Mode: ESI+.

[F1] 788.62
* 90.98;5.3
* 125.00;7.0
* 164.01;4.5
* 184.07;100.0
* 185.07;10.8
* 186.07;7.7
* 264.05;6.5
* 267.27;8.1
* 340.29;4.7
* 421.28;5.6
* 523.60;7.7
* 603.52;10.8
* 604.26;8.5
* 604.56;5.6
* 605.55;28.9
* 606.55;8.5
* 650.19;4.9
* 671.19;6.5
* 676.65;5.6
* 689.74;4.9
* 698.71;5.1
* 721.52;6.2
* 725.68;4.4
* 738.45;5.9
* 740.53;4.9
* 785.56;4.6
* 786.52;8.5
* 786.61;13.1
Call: Best ion formula, uncertain: C44H87NO8P+. Elutes at 443 s.

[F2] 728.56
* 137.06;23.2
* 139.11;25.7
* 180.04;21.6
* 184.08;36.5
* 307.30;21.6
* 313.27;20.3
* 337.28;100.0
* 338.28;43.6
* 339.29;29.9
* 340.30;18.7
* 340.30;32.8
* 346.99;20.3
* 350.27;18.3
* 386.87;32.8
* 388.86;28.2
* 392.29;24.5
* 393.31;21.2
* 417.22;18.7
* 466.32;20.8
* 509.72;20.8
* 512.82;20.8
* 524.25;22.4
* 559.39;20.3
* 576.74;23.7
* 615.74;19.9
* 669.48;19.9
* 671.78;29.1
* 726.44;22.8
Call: Best ion formula, uncertain: C41H79NO7P+. Elutes at 444 s.

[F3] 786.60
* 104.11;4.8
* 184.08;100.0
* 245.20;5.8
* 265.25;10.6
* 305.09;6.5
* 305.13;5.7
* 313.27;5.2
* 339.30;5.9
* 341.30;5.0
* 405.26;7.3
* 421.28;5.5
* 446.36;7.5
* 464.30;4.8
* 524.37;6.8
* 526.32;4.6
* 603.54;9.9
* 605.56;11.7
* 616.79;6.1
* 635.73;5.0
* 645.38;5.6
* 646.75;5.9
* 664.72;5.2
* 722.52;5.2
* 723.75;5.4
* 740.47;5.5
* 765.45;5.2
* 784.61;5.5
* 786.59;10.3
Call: Best ion formula, uncertain: C44H85NO8P+. Class: Glycerophospholipids. (p = 0.81). Elutes at 446 s.

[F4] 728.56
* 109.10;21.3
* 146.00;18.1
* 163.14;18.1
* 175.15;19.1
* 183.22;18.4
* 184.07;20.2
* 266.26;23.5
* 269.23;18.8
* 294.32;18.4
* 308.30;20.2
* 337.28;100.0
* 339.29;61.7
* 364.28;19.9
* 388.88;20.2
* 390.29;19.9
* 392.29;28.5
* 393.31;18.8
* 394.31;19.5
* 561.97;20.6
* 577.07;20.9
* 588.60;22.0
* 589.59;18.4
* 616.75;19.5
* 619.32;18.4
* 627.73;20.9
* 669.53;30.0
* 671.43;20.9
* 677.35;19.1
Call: Best ion formula, uncertain: C41H79NO7P+. Elutes at 448 s.

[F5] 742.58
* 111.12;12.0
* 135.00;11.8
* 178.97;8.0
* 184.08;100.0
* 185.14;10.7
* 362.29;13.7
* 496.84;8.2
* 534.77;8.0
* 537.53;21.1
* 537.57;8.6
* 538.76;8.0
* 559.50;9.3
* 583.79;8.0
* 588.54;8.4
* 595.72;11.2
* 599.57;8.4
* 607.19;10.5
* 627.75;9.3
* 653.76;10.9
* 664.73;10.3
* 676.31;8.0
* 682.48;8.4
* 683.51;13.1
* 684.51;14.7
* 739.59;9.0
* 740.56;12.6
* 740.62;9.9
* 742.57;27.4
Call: A weak lead: PC O-34:3, C42H80NO7P, [M+H]+. (p = 0.57). Elutes at 451 s.

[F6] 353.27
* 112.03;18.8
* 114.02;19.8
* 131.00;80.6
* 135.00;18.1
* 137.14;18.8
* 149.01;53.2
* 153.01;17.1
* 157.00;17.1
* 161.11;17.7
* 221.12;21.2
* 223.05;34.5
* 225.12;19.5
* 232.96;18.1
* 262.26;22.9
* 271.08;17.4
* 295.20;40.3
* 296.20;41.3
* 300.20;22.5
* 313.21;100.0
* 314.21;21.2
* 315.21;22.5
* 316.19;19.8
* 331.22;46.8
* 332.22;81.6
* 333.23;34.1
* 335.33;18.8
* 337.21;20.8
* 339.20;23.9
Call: Best ion formula, uncertain: C19H38NaO4+. This ion alone may not settle the call. Elutes at 460 s.

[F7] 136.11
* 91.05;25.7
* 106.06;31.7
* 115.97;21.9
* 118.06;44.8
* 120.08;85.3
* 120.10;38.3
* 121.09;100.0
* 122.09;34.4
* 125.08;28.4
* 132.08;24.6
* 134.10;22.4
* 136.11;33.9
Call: The ion is C9H14N+. Elutes at 473 s.

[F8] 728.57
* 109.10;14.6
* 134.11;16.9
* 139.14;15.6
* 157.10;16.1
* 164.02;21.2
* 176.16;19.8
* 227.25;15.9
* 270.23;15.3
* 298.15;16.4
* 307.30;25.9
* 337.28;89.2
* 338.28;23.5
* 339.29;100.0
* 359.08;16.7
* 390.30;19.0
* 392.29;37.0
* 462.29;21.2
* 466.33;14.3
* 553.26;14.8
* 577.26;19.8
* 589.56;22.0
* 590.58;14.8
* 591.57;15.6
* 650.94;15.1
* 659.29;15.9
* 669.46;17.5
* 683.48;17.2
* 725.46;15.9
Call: Best ion formula, uncertain: C41H79NO7P+. This scan alone may not settle the call. Elutes at 479 s.

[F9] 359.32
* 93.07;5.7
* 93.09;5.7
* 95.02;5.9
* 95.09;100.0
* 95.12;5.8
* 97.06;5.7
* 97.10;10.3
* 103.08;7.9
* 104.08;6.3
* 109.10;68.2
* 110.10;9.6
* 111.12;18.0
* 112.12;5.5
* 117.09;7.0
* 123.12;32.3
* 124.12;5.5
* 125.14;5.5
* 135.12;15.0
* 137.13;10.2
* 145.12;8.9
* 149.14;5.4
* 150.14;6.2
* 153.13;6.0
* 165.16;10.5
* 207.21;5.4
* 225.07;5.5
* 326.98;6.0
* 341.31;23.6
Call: Best ion formula, uncertain: C21H43O4+. (p = 0.59). Elutes at 503 s.

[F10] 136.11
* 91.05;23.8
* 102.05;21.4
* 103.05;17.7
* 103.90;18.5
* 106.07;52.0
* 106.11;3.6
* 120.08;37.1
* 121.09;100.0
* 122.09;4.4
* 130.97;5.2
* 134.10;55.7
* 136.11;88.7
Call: The ion is C9H14N+. This scan alone may not settle the call. Elutes at 506 s.

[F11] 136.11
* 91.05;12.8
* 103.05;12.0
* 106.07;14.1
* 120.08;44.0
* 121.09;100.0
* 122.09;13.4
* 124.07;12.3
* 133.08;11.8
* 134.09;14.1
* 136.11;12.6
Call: The ion is C9H14N+. Elutes at 508 s.

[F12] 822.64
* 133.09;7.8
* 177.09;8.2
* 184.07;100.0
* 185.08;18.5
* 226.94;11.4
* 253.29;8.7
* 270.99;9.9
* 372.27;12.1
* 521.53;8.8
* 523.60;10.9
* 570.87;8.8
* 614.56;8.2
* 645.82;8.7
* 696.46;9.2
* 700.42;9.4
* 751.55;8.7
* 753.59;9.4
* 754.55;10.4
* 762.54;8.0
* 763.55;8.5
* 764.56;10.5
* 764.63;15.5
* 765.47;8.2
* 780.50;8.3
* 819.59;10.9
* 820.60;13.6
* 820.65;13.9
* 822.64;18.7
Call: Probably PC O-40:5, C48H88NO7P, as [M+H]+. Elutes at 522 s.

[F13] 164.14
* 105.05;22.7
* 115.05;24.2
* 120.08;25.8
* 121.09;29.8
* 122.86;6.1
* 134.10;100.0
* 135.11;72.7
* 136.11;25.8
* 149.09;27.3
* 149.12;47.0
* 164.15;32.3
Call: Best ion formula, uncertain: C11H18N+. This scan alone may not settle the call. Elutes at 524 s.

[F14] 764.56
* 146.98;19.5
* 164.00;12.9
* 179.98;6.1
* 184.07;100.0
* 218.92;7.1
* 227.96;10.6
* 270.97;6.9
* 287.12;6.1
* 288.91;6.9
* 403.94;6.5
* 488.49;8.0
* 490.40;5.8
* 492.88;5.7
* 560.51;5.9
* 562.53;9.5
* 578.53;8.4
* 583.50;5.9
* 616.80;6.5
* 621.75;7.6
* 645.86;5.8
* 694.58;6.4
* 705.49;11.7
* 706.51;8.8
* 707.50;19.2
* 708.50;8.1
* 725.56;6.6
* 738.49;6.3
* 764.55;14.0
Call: Best ion formula, uncertain: C44H79NO7P+. Elutes at 527 s.

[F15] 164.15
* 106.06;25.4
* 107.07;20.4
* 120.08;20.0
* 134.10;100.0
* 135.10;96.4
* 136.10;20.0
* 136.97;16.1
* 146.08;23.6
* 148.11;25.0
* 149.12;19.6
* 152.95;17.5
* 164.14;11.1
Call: Best ion formula, uncertain: C11H18N+. This scan alone may not settle the call. Elutes at 530 s.

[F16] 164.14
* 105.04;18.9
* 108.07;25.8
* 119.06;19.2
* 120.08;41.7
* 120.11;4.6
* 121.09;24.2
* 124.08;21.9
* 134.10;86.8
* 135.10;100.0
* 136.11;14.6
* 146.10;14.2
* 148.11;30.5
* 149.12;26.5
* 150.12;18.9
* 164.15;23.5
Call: The ion is C11H18N+. This scan alone may not settle the call. Elutes at 534 s.

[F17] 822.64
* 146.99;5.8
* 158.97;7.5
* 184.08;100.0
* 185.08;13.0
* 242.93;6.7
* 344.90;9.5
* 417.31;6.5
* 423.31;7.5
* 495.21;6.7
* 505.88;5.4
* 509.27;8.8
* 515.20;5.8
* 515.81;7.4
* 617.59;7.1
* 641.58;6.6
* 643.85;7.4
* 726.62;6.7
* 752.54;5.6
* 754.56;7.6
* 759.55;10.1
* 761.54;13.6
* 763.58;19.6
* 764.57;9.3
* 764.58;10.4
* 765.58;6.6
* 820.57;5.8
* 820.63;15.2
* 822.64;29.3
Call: Ion C48H89NO7P+, likely [M+H]+ of C48H88NO7P; structure open. Class: Glycerophospholipids. (p = 0.74). Elutes at 536 s.

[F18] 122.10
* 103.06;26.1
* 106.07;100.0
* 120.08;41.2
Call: [M+H]+ of C8H11N; best candidate, uncertain: N,N-Dimethylaniline, CN(C)c1ccccc1. Class: Pyridines and derivatives. This scan alone may not settle the call. (p = 0.53). Elutes at 543 s.
Structure candidates for C8H11N [M+H]+, most likely first: 0.53 N,N-Dimethylaniline, CN(C)c1ccccc1 | 0.04 2,4,6-Trimethylpyridine, Cc1cc(C)nc(C)c1 | 0.43 none of these

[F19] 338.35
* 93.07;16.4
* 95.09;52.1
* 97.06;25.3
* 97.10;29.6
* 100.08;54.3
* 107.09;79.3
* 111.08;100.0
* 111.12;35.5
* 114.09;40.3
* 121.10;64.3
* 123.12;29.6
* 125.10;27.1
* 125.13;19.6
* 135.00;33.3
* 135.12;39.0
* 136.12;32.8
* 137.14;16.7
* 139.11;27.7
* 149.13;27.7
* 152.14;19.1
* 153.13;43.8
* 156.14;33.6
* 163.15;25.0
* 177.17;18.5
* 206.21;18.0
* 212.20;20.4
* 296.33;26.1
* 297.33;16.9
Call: Best ion formula, uncertain: C22H44NO+. Elutes at 550 s.

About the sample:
Organism: Homo sapiens
Instrument: maXis
Preparation in this study: Sputum extracted sequentially with ethyl acetate then methanol, dried, redissolved in methanol. Bruker maXis qTOF, water/acetonitrile gradient with 0.1% formic acid, positive mode data-dependent MS/MS.
Method: maXis qTOF, positive mode
Extract: ethyl acetate then methanol
Clinical group: cystic fibrosis
Material: sputum
Study: 4y longitudinal
Accession: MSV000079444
